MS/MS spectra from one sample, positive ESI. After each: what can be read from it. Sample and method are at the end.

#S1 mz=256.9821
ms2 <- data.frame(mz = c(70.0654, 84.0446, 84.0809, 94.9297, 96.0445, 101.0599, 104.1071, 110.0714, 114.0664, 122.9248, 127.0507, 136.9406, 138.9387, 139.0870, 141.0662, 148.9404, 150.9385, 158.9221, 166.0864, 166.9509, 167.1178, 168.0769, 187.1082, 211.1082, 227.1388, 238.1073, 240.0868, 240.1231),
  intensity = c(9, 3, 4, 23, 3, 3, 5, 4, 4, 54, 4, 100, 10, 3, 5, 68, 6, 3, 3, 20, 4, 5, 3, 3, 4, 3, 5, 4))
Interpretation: Losses from the precursor: C6H10O5 to 94.9297. No confident formula. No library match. Elutes at 0.2 min.

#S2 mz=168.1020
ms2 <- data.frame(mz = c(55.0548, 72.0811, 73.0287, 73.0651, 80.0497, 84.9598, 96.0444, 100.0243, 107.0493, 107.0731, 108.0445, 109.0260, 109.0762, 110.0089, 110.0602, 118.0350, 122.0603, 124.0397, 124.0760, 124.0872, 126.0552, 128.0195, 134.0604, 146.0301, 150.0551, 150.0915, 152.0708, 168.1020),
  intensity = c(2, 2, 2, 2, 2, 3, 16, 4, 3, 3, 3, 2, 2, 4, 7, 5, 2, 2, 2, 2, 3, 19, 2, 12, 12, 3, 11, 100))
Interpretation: Ion formula C9H14NO2+; adduct and structure open. Elutes at 0.3 min.

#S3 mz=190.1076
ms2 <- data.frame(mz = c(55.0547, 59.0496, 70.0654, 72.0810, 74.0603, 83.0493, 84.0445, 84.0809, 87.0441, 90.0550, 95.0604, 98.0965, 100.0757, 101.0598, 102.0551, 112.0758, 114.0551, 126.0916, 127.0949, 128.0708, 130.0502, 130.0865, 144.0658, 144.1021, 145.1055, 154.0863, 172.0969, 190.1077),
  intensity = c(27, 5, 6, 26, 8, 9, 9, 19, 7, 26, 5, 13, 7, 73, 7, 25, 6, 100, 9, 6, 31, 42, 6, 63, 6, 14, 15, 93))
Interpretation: Ion formula C8H16NO4+; adduct and structure open. Likely class: Carboxylic acids and derivatives. A better scan would help confirm this. Elutes at 0.3 min.
Peaks:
190.1077 C8H16NO4+ precursor
172.0969 C8H14NO3+
154.0863 C8H12NO2+
144.1021 C7H14NO2+
144.0658 C6H10NO3+
130.0865 C6H12NO2+
130.0502 C5H8NO3+
128.0708 C6H10NO2+
126.0916 C7H12NO+
114.0551 C5H8NO2+
112.0758 C6H10NO+
102.0551 C4H8NO2+
101.0598 C5H9O2+
100.0757 C5H10NO+
98.0965 C6H12N+
90.0550 C3H8NO2+
87.0441 C4H7O2+
84.0809 C5H10N+
84.0445 C4H6NO+
83.0493 C5H7O+
74.0603 C3H8NO+
72.0810 C4H10N+
70.0654 C4H8N+
59.0496 C3H7O+
55.0547 C4H7+

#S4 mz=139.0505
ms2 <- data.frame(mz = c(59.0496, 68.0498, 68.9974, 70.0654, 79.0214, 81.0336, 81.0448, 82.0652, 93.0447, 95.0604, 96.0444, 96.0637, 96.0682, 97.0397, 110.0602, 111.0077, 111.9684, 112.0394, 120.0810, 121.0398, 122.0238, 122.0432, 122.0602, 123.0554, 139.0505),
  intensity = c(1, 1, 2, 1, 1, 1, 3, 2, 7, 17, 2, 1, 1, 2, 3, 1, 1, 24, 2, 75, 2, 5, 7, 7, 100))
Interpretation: Likely Urocanic acid, O=C(O)C=Cc1cnc[nH]1 (C6H6N2O2, [M+H]+). Likely class: Azoles. Elutes at 0.3 min.
Ranked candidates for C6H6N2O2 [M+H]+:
0.88 Urocanic acid, O=C(O)C=Cc1cnc[nH]1
0.12 other
Peaks:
139.0505 C6H7N2O2+ precursor
121.0398 C6H5N2O+
112.0394 C5H6NO2+
95.0604 C5H7N2+
93.0447 C5H5N2+

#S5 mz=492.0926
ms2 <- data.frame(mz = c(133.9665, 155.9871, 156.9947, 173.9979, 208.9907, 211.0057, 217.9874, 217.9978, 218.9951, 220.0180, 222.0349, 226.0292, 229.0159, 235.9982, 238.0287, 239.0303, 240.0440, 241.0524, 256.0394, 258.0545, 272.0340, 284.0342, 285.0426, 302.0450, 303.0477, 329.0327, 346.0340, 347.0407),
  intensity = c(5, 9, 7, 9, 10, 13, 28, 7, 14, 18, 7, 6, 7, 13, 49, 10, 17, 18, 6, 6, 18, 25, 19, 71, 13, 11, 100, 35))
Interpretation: Reads as iron adduct ion (FeC18H28O12+). Elutes at 0.9 min.

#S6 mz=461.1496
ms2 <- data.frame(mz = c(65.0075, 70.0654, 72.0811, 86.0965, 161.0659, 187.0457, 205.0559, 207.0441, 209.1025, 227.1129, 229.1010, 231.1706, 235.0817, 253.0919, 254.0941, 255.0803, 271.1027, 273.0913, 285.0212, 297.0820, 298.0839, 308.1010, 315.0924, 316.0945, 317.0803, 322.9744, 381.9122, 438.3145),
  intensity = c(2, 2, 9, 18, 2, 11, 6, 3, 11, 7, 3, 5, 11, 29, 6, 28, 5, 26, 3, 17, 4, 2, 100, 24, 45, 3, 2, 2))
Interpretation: Losses from the precursor: C6H10O4 to 315.0924. Fragments with one fitting formula: 86.0965 C5H12N+, 72.0811 C4H10N+. Often a marker: 86.0965 (leucine or isoleucine immonium); isomers are possible. No confident formula. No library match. Elutes at 0.9 min.

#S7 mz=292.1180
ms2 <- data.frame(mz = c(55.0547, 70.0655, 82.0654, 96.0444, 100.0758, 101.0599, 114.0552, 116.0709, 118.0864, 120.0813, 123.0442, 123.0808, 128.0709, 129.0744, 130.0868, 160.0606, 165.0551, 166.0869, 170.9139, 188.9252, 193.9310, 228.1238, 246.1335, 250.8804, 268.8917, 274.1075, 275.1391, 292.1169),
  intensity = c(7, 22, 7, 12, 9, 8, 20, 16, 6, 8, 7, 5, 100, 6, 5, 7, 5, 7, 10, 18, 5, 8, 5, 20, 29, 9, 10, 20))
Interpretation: Likely formula C15H17NO5 ([M+H]+, ion C15H18NO5+). Elutes at 1.5 min.
Peaks:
292.1169 C15H18NO5+ precursor
274.1075 C15H16NO4+
166.0869 C9H12NO2+
165.0551 C9H9O3+
160.0606 C6H10NO4+
130.0868 C6H12NO2+
128.0709 C6H10NO2+
123.0808 C8H11O+
123.0442 C7H7O2+
120.0813 C8H10N+
118.0864 C5H12NO2+
116.0709 C5H10NO2+
114.0552 C5H8NO2+
101.0599 C5H9O2+
100.0758 C5H10NO+
96.0444 C5H6NO+
82.0654 C5H8N+
70.0655 C4H8N+
55.0547 C4H7+

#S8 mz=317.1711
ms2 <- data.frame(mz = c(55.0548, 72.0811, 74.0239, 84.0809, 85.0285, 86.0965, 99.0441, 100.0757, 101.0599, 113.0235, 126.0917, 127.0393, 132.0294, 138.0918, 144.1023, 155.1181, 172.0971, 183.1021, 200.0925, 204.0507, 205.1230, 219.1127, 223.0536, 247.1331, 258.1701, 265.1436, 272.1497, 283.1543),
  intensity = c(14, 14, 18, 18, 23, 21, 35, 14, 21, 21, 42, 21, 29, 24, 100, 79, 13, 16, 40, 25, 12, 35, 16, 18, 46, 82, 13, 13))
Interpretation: Losses from the precursor: CH3NO to 272.1497, C6H10O5 to 155.1181. Fragments with one fitting formula: 172.0971 C8H14NO3+, 155.1181 C8H15N2O+, 144.1023 C7H14NO2+, 138.0918 C8H12NO+, 127.0393 C6H7O3+, 126.0917 C7H12NO+, 113.0235 C5H5O3+, 101.0599 C5H9O2+, 100.0757 C5H10NO+, 99.0441 C5H7O2+, 86.0965 C5H12N+, 85.0285 C4H5O2+, 84.0809 C5H10N+, 74.0239 C2H4NO2+, 72.0811 C4H10N+, 55.0548 C4H7+. Often a marker: 86.0965 (leucine or isoleucine immonium), 84.0809 (lysine or pipecolate immonium); isomers are possible. No confident formula. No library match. Elutes at 2.3 min.

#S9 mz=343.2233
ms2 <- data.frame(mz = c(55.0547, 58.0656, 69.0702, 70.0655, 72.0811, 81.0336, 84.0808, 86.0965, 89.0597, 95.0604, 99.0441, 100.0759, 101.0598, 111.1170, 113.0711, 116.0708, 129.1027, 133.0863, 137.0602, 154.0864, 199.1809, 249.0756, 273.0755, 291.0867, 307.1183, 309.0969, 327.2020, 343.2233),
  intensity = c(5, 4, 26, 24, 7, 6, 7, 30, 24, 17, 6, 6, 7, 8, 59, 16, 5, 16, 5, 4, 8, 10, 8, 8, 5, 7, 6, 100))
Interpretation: Tentative composition C17H31N2O5+. This ion alone may not settle the call. Elutes at 2.4 min.
Peaks:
343.2233 C17H31N2O5+ precursor
199.1809 C11H23N2O+
154.0864 C8H12NO2+
137.0602 C8H9O2+
129.1027 C6H13N2O+
116.0708 C5H10NO2+
113.0711 C5H9N2O+
111.1170 C8H15+
101.0598 C5H9O2+
100.0759 C5H10NO+
99.0441 C5H7O2+
95.0604 C5H7N2+
86.0965 C5H12N+
84.0808 C5H10N+
81.0336 C5H5O+
72.0811 C4H10N+
70.0655 C4H8N+
69.0702 C5H9+
58.0656 C3H8N+
55.0547 C4H7+

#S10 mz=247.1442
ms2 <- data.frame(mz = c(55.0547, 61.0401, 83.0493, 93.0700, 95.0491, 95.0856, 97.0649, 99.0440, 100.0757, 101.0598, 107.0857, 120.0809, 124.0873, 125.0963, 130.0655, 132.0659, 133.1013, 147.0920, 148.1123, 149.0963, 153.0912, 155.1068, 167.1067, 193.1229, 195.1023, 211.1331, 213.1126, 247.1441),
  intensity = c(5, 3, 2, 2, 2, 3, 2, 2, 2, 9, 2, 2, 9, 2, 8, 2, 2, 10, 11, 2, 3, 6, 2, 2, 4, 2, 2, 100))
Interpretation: Tentative composition C14H19N2O2+. Elutes at 2.4 min.
Peaks:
247.1441 C14H19N2O2+ precursor
193.1229 C12H17O2+
167.1067 C10H15O2+
155.1068 C9H15O2+
153.0912 C9H13O2+
148.1123 C10H14N+
147.0920 C9H11N2+
133.1013 C10H13+
130.0655 C9H8N+
125.0963 C8H13O+
120.0809 C8H10N+
107.0857 C8H11+
101.0598 C5H9O2+
100.0757 C5H10NO+
99.0440 C5H7O2+
97.0649 C6H9O+
95.0856 C7H11+
95.0491 C6H7O+
93.0700 C7H9+
83.0493 C5H7O+
55.0547 C4H7+

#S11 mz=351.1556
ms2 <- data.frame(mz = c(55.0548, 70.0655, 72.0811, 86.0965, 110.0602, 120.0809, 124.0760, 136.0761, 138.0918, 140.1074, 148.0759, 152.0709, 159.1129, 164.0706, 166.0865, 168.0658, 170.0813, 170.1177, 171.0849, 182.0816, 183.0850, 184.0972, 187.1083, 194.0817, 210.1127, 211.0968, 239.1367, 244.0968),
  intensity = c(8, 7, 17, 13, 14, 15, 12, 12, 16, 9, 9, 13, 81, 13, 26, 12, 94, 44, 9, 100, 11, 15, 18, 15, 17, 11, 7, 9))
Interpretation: Tentative formulas, best first: C17H23N2O6+ 0.59. The first would be C17H22N2O6 as [M+H]+. Assuming C17H23N2O6+: fragments: 244.0968 C14H14NO3+, 211.0968 C11H15O4+, 210.1127 C11H16NO3+, 194.0817 C10H12NO3+, 187.1083 C8H15N2O3+, 184.0972 C9H14NO3+, 182.0816 C9H12NO3+, 170.1177 C9H16NO2+, 170.0813 C8H12NO3+, 168.0658 C8H10NO3+, 166.0865 C9H12NO2+, 164.0706 C9H10NO2+, 159.1129 C7H15N2O2+, 152.0709 C8H10NO2+, 148.0759 C9H10NO+, 140.1074 C8H14NO+, 138.0918 C8H12NO+, 136.0761 C8H10NO+, 124.0760 C7H10NO+, 120.0809 C8H10N+, 110.0602 C6H8NO+, 86.0965 C5H12N+, 72.0811 C4H10N+, 70.0655 C4H8N+, 55.0548 C4H7+. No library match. Elutes at 2.5 min.

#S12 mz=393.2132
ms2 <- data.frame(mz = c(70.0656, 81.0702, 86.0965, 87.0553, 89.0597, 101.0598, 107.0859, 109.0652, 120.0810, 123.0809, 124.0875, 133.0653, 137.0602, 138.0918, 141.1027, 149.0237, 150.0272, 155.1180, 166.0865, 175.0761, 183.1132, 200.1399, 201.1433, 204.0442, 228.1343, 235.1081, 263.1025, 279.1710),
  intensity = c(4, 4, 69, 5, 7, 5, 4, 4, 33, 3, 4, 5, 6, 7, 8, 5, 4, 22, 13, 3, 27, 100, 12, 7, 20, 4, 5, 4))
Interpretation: Tentatively Asn-Leu-Phe, CC(C)CC(NC(=O)C(N)CC(N)=O)C(=O)NC(Cc1ccccc1)C(=O)O or a related isomer (C19H28N4O5, [M+H]+). Elutes at 2.8 min.
Ranked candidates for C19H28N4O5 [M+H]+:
0.06 Asn-Ile-Phe, CCC(C)C(NC(=O)C(N)CC(N)=O)C(=O)NC(Cc1ccccc1)C(=O)O
0.05 Asn-Leu-Phe, CC(C)CC(NC(=O)C(N)CC(N)=O)C(=O)NC(Cc1ccccc1)C(=O)O
0.89 other
Peaks:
263.1025 C13H15N2O4+
235.1081 C12H15N2O3+
228.1343 C10H18N3O3+
200.1399 C9H18N3O2+
183.1132 C9H15N2O2+
166.0865 C9H12NO2+
155.1180 C8H15N2O+
149.0237 C8H5O3+
141.1027 C7H13N2O+
138.0918 C8H12NO+
137.0602 C8H9O2+
133.0653 C9H9O+
120.0810 C8H10N+
101.0598 C5H9O2+
87.0553 C3H7N2O+
86.0965 C5H12N+

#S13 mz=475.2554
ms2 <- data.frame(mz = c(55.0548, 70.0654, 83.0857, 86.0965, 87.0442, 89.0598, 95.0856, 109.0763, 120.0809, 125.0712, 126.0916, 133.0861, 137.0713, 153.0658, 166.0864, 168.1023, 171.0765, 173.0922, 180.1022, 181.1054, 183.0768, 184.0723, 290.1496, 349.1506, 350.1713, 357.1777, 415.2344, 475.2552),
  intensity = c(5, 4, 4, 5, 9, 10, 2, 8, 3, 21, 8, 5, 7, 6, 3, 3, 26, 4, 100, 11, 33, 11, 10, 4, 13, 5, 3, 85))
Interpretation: Fragments with one fitting formula: 171.0765 C7H11N2O3+, 153.0658 C7H9N2O2+, 137.0713 C7H9N2O+, 126.0916 C7H12NO+, 125.0712 C6H9N2O+, 109.0763 C6H9N2+, 89.0598 C4H9O2+, 87.0442 C4H7O2+, 86.0965 C5H12N+. Tentative formulas, best first: C24H35N4O6+ 0.27. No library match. Elutes at 3.0 min.

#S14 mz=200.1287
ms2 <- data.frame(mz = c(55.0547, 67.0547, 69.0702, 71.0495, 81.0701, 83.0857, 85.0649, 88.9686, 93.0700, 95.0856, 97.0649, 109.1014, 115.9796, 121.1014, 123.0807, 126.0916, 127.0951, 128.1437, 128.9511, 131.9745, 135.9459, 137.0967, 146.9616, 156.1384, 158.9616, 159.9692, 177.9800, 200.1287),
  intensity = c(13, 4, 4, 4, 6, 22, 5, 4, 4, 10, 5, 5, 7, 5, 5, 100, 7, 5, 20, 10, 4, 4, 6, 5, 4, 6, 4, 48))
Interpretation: Tentative composition C10H18NO3+. A better scan would help confirm this. Elutes at 3.1 min.
Peaks:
200.1287 C10H18NO3+ precursor
156.1384 C9H18NO+
137.0967 C9H13O+
128.1437 C8H18N+
126.0916 C7H12NO+
123.0807 C8H11O+
121.1014 C9H13+
109.1014 C8H13+
97.0649 C6H9O+
95.0856 C7H11+
93.0700 C7H9+
85.0649 C5H9O+
83.0857 C6H11+
81.0701 C6H9+
69.0702 C5H9+
55.0547 C4H7+

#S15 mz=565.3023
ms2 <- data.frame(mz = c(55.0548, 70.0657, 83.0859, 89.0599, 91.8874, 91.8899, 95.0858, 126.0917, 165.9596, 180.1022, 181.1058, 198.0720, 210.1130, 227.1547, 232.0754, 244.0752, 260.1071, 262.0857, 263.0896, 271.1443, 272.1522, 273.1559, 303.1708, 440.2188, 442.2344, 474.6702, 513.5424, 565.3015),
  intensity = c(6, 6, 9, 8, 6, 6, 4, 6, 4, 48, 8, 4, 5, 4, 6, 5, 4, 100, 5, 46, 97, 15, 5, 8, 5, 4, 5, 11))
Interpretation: Fragments with one fitting formula: 126.0917 C7H12NO+, 89.0599 C4H9O2+, 83.0859 C6H11+, 70.0657 C4H8N+, 55.0548 C4H7+. No confident formula. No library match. Elutes at 3.2 min.

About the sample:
Source: Homo sapiens
MS platform: Q Exactive
Study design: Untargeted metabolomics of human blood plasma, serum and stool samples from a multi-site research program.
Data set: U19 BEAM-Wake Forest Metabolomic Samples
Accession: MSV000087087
